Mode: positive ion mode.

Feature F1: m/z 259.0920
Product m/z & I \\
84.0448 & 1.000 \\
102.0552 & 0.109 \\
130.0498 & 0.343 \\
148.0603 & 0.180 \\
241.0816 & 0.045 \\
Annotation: Precursor loses C5H7NO3 to 130.0498. [M+H-H2O]+ of C10H16N2O7; a weak lead is Glu-glu, NC(CCC(=O)O)C(=O)NC(CCC(=O)O)C(=O)O or something close to it. tR 1.1 min.
Chance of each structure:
- Glu-glu, NC(CCC(=O)O)C(=O)NC(CCC(=O)O)C(=O)O as [M+H-H2O]+, p=0.54
- PyroGlu-Glu, O=C(O)CCC(NC(=O)C1CCC(=O)N1)C(=O)O as [M+H]+, p=0.17
- .gamma.-Glutamyl-L-glutamic Acid, NC(CCC(=O)NC(CCC(=O)O)C(=O)O)C(=O)O as [M+H-H2O]+, p=0.08
- none of these, p=0.21

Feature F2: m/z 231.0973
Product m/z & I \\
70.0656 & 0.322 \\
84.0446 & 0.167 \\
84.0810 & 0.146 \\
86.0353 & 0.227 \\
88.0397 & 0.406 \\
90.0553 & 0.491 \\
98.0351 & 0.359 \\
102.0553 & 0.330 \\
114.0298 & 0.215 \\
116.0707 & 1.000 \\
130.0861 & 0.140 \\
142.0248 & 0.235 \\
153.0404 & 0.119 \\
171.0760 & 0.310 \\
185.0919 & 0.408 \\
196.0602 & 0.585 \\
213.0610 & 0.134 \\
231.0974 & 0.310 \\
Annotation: Precursor loses H2O + NH3 to 196.0602, CH2O2 to 185.0919, C2H4O2 to 171.0760, C5H7NO3 to 102.0553. [M+H]+ of C9H14N2O5; a weak lead is Aspartyl-proline, NC(CC(=O)O)C(=O)N1CCCC1C(=O)O or something close to it. tR 1.1 min.
Chance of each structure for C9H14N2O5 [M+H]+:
- Aspartyl-proline, NC(CC(=O)O)C(=O)N1CCCC1C(=O)O, p=0.66
- none of these, p=0.34

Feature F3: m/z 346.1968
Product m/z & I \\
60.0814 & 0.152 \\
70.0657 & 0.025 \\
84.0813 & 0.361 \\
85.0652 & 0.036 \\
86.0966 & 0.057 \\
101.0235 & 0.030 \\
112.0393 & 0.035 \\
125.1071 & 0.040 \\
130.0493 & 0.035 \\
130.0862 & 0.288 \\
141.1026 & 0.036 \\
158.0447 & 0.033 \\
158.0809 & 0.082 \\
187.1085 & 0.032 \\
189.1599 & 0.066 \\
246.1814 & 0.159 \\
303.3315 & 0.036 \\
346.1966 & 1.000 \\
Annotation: Best ion formula, uncertain: C15H28N3O6+. tR 1.1 min.

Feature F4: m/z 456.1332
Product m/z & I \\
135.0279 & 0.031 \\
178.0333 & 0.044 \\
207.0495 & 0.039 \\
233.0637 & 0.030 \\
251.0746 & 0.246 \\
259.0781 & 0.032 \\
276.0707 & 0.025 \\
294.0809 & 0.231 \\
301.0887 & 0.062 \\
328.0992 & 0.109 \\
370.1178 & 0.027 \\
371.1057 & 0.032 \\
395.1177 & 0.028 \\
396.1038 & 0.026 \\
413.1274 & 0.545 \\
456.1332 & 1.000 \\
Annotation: Precursor loses C6H10O5 to 294.0809. C15H23N5NaO10+; most likely C15H23N5O10 as [M+Na]+. No structure assigned. Another ion of the same compound would help confirm this. tR 1.1 min.

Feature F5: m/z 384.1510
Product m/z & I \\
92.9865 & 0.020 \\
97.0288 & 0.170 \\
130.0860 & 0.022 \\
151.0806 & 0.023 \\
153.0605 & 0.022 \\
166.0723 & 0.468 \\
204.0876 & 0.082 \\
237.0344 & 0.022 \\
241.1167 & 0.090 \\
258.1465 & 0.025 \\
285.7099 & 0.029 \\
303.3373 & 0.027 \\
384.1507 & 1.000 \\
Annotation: Precursor loses C6H12O6 to 204.0876. Best ion formula, uncertain: C15H22N5O7+. Another ion of the same compound would help confirm this. tR 1.1 min.

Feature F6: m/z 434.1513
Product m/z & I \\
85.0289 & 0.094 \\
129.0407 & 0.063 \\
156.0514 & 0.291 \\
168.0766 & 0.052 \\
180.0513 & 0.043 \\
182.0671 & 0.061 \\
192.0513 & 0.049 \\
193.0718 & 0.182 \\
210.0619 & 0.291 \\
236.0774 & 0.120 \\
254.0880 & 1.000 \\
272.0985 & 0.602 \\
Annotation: Precursor loses C6H10O5 to 272.0985, C6H12O6 to 254.0880. C15H24N5O10+; most likely C15H23N5O10 as [M+H]+. No structure assigned. tR 1.1 min.

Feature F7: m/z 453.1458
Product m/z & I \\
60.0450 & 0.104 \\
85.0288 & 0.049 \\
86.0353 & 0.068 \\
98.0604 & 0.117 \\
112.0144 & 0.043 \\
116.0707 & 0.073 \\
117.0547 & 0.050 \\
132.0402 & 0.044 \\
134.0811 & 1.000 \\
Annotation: By mass alone: 134.0811 C5H12NO3+, 116.0707 C5H10NO2+, 98.0604 C5H8NO+. Candidate ion formulas, none certain: C15H25N4O12+ (score 0.60, explains 88%). If right, neutral C15H24N4O12, [M+H]+. tR 1.2 min.

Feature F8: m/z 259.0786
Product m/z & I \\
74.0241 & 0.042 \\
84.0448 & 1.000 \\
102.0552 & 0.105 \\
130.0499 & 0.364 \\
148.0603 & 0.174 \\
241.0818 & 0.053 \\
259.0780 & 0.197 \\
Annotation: The ion is C9H16NaO7+. Another ion of the same compound would help confirm this. Much of the strong signal is not assigned to this ion. tR 1.2 min.

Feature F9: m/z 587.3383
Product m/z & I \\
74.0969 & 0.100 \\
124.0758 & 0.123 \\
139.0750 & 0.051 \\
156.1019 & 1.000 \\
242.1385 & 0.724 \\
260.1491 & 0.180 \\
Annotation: By mass alone: 156.1019 C8H14NO2+, 124.0758 C7H10NO+, 74.0969 C4H12N+. Candidate ion formulas, none certain: C25H51N2O13+ (score 0.19, explains 76%). tR 1.3 min.

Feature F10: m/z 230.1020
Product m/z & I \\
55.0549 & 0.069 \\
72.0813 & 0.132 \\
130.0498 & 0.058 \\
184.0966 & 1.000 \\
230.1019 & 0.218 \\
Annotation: Precursor loses CH2O2 to 184.0966. Fragment formulas: 184.0966 C9H14NO3+, 130.0498 C5H8NO3+, 72.0813 C4H10N+, 55.0549 C4H7+. C10H16NO5+; most likely C10H15NO5 as [M+H]+. No structure assigned. tR 1.4 min.
Chance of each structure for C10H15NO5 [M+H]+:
- CC(C)C(C(=O)O)N1C(=O)CCC1C(=O)O (in silico), p=0.16
- CC(C)C(C(=O)O)N1CC(C(=O)O)CC1=O, p=0.05
- none of these, p=0.79

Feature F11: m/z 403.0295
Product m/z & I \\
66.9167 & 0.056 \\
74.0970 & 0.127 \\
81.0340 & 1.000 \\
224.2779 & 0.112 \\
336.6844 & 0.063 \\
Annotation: Assigned ions: 81.0340 C5H5O+, 74.0970 C4H12N+. [M+H]+ of C10H16N2O11P2; probably TDP, Cc1cn(C2CC(O)C(COP(=O)(O)OP(=O)(O)O)O2)c(=O)[nH]c1=O or a near isomer. tR 1.4 min.
Chance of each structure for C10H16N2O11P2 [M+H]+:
- TDP, Cc1cn(C2CC(O)C(COP(=O)(O)OP(=O)(O)O)O2)c(=O)[nH]c1=O, p=0.48
- Thymidine-3',5'-diphosphate, Cc1cn(C2CC(OP(=O)(O)O)C(COP(=O)(O)O)O2)c(=O)[nH]c1=O, p=0.30
- none of these, p=0.22

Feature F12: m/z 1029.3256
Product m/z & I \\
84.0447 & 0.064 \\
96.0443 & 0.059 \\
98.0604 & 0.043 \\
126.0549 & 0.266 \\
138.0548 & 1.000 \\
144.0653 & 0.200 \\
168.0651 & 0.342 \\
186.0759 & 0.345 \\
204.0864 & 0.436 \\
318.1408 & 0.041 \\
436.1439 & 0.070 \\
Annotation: By mass alone: 138.0548 C7H8NO2+, 126.0549 C6H8NO2+, 84.0447 C4H6NO+. tR 1.5 min.

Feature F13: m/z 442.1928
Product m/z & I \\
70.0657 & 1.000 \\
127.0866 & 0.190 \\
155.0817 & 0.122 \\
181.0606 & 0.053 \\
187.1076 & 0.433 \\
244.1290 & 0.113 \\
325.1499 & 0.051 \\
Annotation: C18H28N5O8+; most likely C18H27N5O8 as [M+H]+. No structure assigned. tR 1.6 min.
Chance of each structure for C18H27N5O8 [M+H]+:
- CC(NC(=O)C1CCCN1C(=O)CNC(=O)C(CO)NC(=O)C1CCC(=O)N1)C(=O)O (in silico), p=0.18
- none of these, p=0.82

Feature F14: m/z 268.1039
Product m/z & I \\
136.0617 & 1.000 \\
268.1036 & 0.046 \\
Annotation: Precursor loses C5H8O4 to 136.0617. C10H14N5O4+; most likely C10H13N5O4 as [M+H]+. No structure assigned. tR 1.6 min.
Chance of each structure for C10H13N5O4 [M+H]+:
- 2-(hydroxymethyl)-5-(2-imino-1H-purin-9-yl)oxolane-3,4-diol, N=c1nc2c(c[nH]1)ncn2C1OC(CO)C(O)C1O, p=0.24
- Adenosine, Nc1ncnc2c1ncn2C1OC(CO)C(O)C1O, p=0.08
- Nc1nncc2c1ncn2C1OC(CO)C(O)C1O, p=0.05
- 2-(6-aminopurin-9-yl)-5-methoxyoxolane-3,4-diol, COC1OC(n2cnc3c(N)ncnc32)C(O)C1O, p=0.04
- none of these, p=0.59

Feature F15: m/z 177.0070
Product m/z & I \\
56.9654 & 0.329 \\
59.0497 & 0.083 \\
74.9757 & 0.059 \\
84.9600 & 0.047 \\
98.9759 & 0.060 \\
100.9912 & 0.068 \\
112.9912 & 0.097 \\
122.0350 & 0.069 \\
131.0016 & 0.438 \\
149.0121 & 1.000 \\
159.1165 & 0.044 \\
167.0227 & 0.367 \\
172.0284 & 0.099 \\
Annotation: Reads as calcium adduct ion (CaC4H9O5+). tR 1.7 min.

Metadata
Source: Synechococcus elongatus
MS platform: Q Exactive HF
Preparation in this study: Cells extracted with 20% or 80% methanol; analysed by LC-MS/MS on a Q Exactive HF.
Sample: strain: PCC 7942; genotype: cutA knockout; extract: 80% methanol
Dataset: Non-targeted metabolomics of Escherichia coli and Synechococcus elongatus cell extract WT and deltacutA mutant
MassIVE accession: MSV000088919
